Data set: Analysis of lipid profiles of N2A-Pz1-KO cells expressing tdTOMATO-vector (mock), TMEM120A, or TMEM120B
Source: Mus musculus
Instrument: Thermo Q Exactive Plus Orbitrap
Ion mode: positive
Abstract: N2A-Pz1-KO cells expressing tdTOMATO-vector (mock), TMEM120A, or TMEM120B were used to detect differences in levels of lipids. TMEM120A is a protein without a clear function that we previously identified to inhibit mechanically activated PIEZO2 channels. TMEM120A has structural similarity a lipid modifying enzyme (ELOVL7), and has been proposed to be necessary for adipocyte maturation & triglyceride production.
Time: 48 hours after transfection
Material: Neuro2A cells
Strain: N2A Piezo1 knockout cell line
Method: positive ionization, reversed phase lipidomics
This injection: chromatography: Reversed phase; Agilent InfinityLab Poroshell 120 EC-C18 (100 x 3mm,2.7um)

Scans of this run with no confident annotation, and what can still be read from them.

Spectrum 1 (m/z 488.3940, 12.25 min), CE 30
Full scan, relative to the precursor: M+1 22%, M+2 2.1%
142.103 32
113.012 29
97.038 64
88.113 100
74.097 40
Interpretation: Tentative composition C27H54NO6+. Estimated probability 0.54.
Fragment ions: m/z 74.097 C4H12N+; m/z 88.113 C5H14N+

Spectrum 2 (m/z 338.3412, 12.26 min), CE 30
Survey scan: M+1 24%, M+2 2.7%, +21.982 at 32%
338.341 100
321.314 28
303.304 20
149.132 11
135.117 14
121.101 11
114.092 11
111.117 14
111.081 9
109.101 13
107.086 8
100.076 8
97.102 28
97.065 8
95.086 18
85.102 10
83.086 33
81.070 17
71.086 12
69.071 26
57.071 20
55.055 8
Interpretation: Likely formula C22H43NO ([M+H]+, ion C22H44NO+). Estimated probability 0.96.
Fragment ions: m/z 55.055 C4H7+; m/z 57.071 C4H9+; m/z 69.071 C5H9+; m/z 71.086 C5H11+; m/z 81.070 C6H9+; m/z 83.086 C6H11+; m/z 85.102 C6H13+; m/z 95.086 C7H11+; m/z 97.065 C6H9O+; m/z 97.102 C7H13+; m/z 100.076 C5H10NO+; m/z 107.086 C8H11+; m/z 109.101 C8H13+; m/z 111.081 C7H11O+; m/z 111.117 C8H15+; m/z 114.092 C6H12NO+; m/z 121.101 C9H13+; m/z 135.117 C10H15+; m/z 149.132 C11H17+; m/z 338.341 C22H44NO+ (precursor)

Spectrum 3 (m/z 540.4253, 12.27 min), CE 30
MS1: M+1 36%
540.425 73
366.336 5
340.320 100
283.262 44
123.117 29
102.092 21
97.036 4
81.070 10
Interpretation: Likely formula C31H57NO6 ([M+H]+, ion C31H58NO6+).
